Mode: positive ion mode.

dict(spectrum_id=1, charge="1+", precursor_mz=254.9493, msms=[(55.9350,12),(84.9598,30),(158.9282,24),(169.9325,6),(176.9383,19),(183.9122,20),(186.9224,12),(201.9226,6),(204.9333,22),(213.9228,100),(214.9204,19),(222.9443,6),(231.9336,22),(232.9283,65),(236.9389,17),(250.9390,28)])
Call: Likely inorganic or metal-containing ion. RT = 0.1 min

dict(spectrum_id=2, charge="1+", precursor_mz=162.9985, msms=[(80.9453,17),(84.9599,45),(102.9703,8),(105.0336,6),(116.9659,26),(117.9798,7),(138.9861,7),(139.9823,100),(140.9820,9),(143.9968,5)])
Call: Likely inorganic or metal-containing ion. RT = 0.1 min

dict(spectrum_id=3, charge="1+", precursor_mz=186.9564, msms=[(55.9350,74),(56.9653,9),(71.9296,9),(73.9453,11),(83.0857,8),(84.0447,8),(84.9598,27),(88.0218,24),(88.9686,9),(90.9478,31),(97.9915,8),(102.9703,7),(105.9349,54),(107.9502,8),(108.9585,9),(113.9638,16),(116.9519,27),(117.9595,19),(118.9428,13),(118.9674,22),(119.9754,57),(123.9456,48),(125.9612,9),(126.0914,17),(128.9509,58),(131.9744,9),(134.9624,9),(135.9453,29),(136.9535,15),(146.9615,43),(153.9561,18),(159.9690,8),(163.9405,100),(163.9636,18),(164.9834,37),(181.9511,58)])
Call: Likely inorganic or metal-containing ion. RT = 0.1 min

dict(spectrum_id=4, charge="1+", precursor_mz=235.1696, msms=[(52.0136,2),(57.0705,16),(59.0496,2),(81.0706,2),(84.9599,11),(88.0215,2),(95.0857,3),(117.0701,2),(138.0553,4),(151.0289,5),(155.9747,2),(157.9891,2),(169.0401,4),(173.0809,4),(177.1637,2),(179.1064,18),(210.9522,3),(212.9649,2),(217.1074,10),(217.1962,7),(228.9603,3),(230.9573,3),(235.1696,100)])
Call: [M+H]+ of C15H22O2; best candidate, uncertain: 3,5-Ditert-butyl-4-hydroxybenzaldehyde, CC(C)(C)c1cc(C=O)cc(C(C)(C)C)c1O. RT = 0.1 min

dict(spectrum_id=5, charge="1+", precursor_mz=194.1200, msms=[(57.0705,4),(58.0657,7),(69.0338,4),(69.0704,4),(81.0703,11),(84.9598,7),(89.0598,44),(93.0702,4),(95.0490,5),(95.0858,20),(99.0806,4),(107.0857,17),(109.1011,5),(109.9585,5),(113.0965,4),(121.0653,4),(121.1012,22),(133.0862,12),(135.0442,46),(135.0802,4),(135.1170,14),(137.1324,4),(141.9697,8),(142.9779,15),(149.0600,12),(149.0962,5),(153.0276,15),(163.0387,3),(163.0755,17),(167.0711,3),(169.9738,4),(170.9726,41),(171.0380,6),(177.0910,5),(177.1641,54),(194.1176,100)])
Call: C11H16NO2+; most likely C11H15NO2 as [M+H]+. No structure assigned. RT = 0.1 min.
Assigned peaks: m/z 57.0705 C4H9+; m/z 58.0657 C3H8N+; m/z 69.0338 C4H5O+; m/z 69.0704 C5H9+; m/z 81.0703 C6H9+; m/z 93.0702 C7H9+; m/z 95.0490 C6H7O+; m/z 95.0858 C7H11+; m/z 99.0806 C6H11O+; m/z 107.0857 C8H11+; m/z 109.1011 C8H13+; m/z 113.0965 C7H13O+; m/z 121.0653 C8H9O+; m/z 121.1012 C9H13+; m/z 135.0442 C8H7O2+; m/z 135.0802 C9H11O+; m/z 135.1170 C10H15+; m/z 149.0600 C9H9O2+; m/z 149.0962 C10H13O+; m/z 163.0755 C10H11O2+; m/z 177.0910 C11H13O2+; m/z 194.1176 precursor

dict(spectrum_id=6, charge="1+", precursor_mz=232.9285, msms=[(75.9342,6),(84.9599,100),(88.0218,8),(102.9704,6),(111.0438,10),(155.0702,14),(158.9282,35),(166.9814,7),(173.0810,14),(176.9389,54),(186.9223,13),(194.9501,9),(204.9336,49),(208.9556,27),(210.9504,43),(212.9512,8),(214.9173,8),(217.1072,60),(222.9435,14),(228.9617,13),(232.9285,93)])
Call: Likely inorganic or metal-containing ion. RT = 0.1 min

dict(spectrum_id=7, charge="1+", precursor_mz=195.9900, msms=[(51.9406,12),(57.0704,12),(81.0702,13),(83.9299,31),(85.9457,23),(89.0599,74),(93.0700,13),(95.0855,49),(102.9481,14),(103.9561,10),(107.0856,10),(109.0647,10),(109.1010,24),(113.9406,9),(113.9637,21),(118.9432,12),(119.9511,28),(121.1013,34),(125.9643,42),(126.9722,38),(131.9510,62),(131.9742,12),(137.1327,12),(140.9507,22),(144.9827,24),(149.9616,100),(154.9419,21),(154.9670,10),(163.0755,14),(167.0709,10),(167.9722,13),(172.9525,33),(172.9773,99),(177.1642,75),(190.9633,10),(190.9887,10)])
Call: Likely inorganic or metal-containing ion. RT = 0.2 min

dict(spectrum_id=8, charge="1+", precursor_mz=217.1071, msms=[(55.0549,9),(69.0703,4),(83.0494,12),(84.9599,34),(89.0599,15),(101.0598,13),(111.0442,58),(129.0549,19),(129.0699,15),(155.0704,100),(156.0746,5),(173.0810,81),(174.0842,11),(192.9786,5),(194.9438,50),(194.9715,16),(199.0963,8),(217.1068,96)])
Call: Tentatively Lactone G (AA-DEG), O=C1CCCCC(=O)OCCOCCO1 or a related isomer (C10H16O5, [M+H]+). RT = 0.2 min.
Candidates for C10H16O5 [M+H]+, with the chance of each: Lactone G (AA-DEG), O=C1CCCCC(=O)OCCOCCO1, p=0.37; not listed, p=0.63
Assigned peaks: m/z 55.0549 C4H7+; m/z 69.0703 C5H9+; m/z 83.0494 C5H7O+; m/z 89.0599 C4H9O2+; m/z 101.0598 C5H9O2+; m/z 111.0442 C6H7O2+; m/z 129.0549 C6H9O3+; m/z 155.0704 C8H11O3+; m/z 173.0810 C8H13O4+; m/z 199.0963 C10H15O4+; m/z 217.1068 precursor

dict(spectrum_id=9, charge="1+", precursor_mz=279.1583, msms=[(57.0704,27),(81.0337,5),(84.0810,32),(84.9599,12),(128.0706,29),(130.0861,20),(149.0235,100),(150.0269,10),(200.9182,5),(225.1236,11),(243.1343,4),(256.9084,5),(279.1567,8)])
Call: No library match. No confident formula. Small ions: 84.0810 C5H10N+, 57.0704 C4H9+. Commonly read as 84.0810 (lysine or pipecolate immonium), though other structures fit. RT = 0.2 min

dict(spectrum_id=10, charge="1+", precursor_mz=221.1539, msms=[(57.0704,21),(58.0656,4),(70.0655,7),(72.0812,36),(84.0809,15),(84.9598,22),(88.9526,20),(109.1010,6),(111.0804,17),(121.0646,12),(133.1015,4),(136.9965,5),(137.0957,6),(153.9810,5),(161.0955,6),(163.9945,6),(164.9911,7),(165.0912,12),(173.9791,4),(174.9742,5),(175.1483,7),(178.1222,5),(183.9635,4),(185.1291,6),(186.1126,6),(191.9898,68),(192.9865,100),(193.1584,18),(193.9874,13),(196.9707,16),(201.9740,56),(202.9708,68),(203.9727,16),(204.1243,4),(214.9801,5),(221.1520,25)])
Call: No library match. No confident formula. Mass differences fit CO to 193.1584, C4H8 to 165.0912. Small ions: 109.1010 C8H13+, 84.0809 C5H10N+, 72.0812 C4H10N+, 70.0655 C4H8N+, 57.0704 C4H9+. RT = 0.2 min

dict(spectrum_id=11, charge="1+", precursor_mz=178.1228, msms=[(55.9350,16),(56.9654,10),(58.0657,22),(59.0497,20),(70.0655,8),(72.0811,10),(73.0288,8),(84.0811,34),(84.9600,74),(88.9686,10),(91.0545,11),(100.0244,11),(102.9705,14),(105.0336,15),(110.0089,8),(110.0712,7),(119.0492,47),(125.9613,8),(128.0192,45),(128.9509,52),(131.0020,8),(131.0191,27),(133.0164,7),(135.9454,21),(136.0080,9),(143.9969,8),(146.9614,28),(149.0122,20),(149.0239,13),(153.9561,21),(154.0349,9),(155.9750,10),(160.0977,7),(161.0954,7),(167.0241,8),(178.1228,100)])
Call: C11H16NO+; most likely C11H15NO as [M+H]+. No structure assigned. Much of the strong signal is not assigned to this ion. RT = 0.2 min

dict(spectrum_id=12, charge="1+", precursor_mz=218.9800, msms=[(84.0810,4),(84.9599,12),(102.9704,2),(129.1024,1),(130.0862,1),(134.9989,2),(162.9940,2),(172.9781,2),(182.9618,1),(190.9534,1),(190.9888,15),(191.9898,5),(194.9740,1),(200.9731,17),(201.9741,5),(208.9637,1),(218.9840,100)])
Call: Likely inorganic or metal-containing ion. This scan alone may not settle the call. RT = 0.2 min

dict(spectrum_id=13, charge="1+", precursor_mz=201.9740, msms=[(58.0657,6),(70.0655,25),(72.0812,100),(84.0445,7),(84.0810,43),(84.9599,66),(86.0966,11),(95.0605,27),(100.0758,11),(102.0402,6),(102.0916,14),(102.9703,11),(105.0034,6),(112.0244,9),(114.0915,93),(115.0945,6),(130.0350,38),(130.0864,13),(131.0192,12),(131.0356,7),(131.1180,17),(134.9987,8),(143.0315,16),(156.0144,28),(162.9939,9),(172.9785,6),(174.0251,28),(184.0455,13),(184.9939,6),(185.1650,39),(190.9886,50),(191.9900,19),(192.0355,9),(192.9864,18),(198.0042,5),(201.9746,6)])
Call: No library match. No confident formula. RT = 0.3 min

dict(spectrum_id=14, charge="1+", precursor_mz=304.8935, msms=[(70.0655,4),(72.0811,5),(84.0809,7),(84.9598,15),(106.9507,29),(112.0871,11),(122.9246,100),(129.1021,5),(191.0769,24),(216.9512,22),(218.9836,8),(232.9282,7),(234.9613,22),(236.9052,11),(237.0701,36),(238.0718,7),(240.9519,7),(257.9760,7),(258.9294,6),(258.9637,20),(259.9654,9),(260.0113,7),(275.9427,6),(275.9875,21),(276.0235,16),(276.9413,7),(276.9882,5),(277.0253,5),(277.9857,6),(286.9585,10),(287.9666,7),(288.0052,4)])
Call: Likely inorganic or metal-containing ion. This scan alone may not settle the call. RT = 0.3 min

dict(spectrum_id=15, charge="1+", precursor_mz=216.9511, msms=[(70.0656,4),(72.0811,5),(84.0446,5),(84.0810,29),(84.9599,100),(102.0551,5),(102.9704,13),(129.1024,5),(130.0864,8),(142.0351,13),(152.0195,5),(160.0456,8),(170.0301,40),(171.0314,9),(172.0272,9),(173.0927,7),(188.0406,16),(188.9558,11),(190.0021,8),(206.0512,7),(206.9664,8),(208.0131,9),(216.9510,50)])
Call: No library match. No confident formula. Mass differences fit CO to 188.9558. RT = 0.3 min

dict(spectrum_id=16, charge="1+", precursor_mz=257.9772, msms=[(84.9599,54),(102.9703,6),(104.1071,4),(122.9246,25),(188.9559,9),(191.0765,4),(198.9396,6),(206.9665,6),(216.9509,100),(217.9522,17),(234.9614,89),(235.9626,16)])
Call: Likely inorganic or metal-containing ion. RT = 0.3 min

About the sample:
Sample origin: Rattus norvegicus
Mass spectrometer: Q Exactive
Material: feces
Title: ONR RatStudy
MassIVE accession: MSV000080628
